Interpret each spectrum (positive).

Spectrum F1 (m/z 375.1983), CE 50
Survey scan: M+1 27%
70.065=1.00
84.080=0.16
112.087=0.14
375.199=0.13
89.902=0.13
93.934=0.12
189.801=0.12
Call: Small ions: 84.080 C5H10N+, 70.065 C4H8N+. Eluted at 14.3 min.

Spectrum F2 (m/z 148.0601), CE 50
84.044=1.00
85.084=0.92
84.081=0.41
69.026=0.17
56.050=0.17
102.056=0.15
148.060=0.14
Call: Composition C5H10NO4+; not identified further. May be an in-source fragment. The spectrum may be mixed. Eluted at 14.8 min.

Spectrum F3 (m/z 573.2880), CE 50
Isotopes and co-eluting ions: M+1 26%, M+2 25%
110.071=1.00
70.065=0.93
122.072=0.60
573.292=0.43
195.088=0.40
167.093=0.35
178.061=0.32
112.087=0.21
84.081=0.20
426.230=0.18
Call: Likely formula C25H36N10O6 ([M+H]+, ion C25H37N10O6+). Likely class: Polypeptides. Eluted at 14.8 min.
Ranked candidates for C25H36N10O6 [M+H]+: NCC(=O)NC(Cc1cnc[nH]1)C(=O)NC(CCCN=C(N)N)C(=O)NCC(=O)NC(Cc1ccccc1)C(=O)O (0.15) | N=C(N)NCCCC(NC(=O)CNC(=O)C(Cc1cnc[nH]1)NC(=O)CN)C(=O)NC(Cc1ccccc1)C(=O)O (in silico) (0.04) | none of these (0.81)
Fragment ions: 70.065 C4H8N+ | 84.081 C5H10N+ | 110.071 C5H8N3+ | 112.087 C5H10N3+ | 122.072 C6H8N3+ | 167.093 C7H11N4O+ | 178.061 C8H8N3O2+ | 195.088 C8H11N4O2+ | 573.292 precursor

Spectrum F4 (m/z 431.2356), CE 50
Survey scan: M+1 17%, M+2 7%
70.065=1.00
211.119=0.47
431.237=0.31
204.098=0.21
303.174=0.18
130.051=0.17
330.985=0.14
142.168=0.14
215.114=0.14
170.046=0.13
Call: Likely formula C16H30N8O6 ([M+H]+, ion C16H31N8O6+). Likely class: Polypeptides. This scan alone may not settle the call. Eluted at 14.9 min.
Fragment ions: 70.065 C4H8N+ | 130.051 C5H8NO3+ | 211.119 C9H15N4O2+ | 215.114 C8H15N4O3+ | 431.237 precursor

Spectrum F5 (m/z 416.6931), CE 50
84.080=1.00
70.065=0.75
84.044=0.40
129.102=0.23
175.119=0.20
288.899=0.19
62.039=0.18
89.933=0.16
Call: Small ions: 129.102 C6H13N2O+, 84.080 C5H10N+, 84.044 C4H6NO+, 70.065 C4H8N+. The spectrum may be mixed. Eluted at 15.0 min.

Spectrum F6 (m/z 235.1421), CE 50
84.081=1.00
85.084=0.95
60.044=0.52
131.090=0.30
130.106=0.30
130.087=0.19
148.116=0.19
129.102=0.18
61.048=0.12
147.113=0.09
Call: Small ions: 147.113 C6H15N2O2+, 129.102 C6H13N2O+, 84.081 C5H10N+, 60.044 C2H6NO+. The spectrum may be mixed. Eluted at 14.6 min.

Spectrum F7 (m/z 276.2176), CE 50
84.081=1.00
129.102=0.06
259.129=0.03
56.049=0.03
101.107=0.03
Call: Small ions: 84.081 C5H10N+. The spectrum may be mixed. Eluted at 14.6 min.

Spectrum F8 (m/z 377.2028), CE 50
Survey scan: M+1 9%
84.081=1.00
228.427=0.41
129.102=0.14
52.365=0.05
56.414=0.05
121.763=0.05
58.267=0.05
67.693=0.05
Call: Likely formula C15H28N4O7 ([M+H]+, ion C15H29N4O7+). Eluted at 14.4 min.
Fragment ions: 84.081 C5H10N+ | 129.102 C6H13N2O+

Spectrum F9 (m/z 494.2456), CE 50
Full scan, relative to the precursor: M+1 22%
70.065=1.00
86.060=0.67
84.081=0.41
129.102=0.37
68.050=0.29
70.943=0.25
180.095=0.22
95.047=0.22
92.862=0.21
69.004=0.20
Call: Small ions: 129.102 C6H13N2O+, 86.060 C4H8NO+, 84.081 C5H10N+, 70.065 C4H8N+, 68.050 C4H6N+. Eluted at 14.6 min.

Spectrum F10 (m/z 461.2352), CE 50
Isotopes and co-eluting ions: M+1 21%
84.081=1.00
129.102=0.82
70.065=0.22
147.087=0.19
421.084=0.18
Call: Small ions: 129.102 C6H13N2O+, 84.081 C5H10N+, 70.065 C4H8N+. Eluted at 14.4 min.

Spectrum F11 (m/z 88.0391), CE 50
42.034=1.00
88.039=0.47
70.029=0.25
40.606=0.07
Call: Composition C3H6NO2+; not identified further. Likely class: Carboxylic acids and derivatives. May be an in-source fragment. Eluted at 14.3 min.
Fragment ions: 42.034 C2H4N+ loss of CH2O2 | 70.029 C3H4NO+ loss of H2O | 88.039 precursor

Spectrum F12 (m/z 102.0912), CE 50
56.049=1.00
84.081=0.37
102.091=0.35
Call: Composition C5H12NO+; not identified further. This scan alone may not settle the call. The spectrum may be mixed. Eluted at 14.9 min.
Fragment ions: 56.049 C3H6N+ loss of C2H6O | 84.081 C5H10N+ loss of H2O | 102.091 precursor

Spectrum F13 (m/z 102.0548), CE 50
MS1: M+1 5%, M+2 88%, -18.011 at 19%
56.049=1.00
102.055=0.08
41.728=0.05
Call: Composition C4H8NO2+; not identified further. This scan alone may not settle the call. Eluted at 14.3 min.
Ranked candidates for C4H7NO2 [M+H]+: 2-hydroxybut-3-enamide, C=CC(O)C(N)=O (0.09) | 1-methylaziridine-2-carboxylic acid, CN1CC1C(=O)O (0.04) | none of these (0.87)
Fragment ions: 56.049 C3H6N+ loss of CH2O2 | 102.055 precursor

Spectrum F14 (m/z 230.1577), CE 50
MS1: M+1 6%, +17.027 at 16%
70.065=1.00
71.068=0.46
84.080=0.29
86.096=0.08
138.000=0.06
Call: Composition C11H21N2O3+; not identified further. The selected precursor is its M+1 isotope peak. Eluted at 14.8 min.

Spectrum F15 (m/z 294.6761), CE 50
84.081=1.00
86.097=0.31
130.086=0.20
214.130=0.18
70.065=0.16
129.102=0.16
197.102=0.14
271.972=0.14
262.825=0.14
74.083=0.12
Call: Small ions: 86.097 C5H12N+, 84.081 C5H10N+, 70.065 C4H8N+. Eluted at 14.6 min.

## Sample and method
Organism: Escherichia coli
MS platform: Thermo Orbitrap Exploris 240
Sample metadata: material: culture supernatant; dose: 4x MIC; strain: clinical isolate; time: 2 h; timepoint: 2h; treatment: 4MIC CZA - 0MIC TGC
Title: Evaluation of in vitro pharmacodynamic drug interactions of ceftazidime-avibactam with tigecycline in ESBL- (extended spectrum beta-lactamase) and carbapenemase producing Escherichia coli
